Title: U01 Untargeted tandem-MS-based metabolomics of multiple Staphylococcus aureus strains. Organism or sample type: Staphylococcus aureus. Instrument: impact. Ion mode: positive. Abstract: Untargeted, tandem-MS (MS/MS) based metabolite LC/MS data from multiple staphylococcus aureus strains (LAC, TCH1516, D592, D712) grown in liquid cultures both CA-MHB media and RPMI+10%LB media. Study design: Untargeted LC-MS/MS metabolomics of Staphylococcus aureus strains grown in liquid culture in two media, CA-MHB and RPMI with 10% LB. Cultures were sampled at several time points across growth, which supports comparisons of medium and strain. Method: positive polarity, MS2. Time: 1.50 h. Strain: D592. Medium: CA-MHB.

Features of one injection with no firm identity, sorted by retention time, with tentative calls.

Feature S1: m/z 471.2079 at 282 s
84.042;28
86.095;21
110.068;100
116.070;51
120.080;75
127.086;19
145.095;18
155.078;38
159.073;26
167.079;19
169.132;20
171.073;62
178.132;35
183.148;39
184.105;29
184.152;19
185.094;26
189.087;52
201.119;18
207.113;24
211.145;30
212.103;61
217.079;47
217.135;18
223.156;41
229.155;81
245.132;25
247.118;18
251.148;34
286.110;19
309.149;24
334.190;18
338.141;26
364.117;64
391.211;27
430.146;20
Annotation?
By mass alone: 145.095 C6H13N2O2+, 116.070 C5H10NO2+, 86.095 C5H12N+. Commonly read as 86.095 (leucine or isoleucine immonium), though other structures fit. No formula scored well. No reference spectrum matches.

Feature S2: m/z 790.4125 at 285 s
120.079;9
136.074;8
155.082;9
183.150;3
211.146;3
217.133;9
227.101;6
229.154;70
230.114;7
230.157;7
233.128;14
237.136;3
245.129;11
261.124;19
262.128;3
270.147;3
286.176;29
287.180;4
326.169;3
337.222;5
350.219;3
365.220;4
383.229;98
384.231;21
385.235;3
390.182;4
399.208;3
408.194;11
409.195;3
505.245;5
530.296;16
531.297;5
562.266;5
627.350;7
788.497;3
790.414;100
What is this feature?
Likely CCC(C)C(NC(=O)C1CCCN1C(=O)CNC(=O)C1CCCN1C(=O)C(Cc1ccccc1)NC(=O)C1CCCN1C(=O)C(N)Cc1ccc(O)cc1)C(=O)O or a close isomer (C41H55N7O9, [M+H]+).
Annotated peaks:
- 790.414 C41H56N7O9+ (precursor)
- 562.266 C30H36N5O6+
- 365.220 C23H29N2O2+
- 245.129 C14H17N2O2+
- 233.128 C13H17N2O2+
- 229.154 C11H21N2O3+
- 217.133 C13H17N2O+
- 155.082 C7H11N2O2+
- 136.074 C8H10NO+
- 120.079 C8H10N+
Chance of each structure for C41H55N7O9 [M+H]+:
- CCC(C)C(NC(=O)C1CCCN1C(=O)CNC(=O)C1CCCN1C(=O)C(Cc1ccccc1)NC(=O)C1CCCN1C(=O)C(N)Cc1ccc(O)cc1)C(=O)O: 72%
- other: 28%

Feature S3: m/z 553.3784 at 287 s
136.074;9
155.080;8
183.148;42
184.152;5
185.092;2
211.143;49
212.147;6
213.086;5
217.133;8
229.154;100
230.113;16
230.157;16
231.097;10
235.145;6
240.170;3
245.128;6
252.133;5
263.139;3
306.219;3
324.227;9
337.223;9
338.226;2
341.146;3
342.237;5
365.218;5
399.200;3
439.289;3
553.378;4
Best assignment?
C28H50N5O6+; most likely C28H49N5O6 as [M+H]+. No structure assigned. What was isolated is the M+1 isotope of that ion.
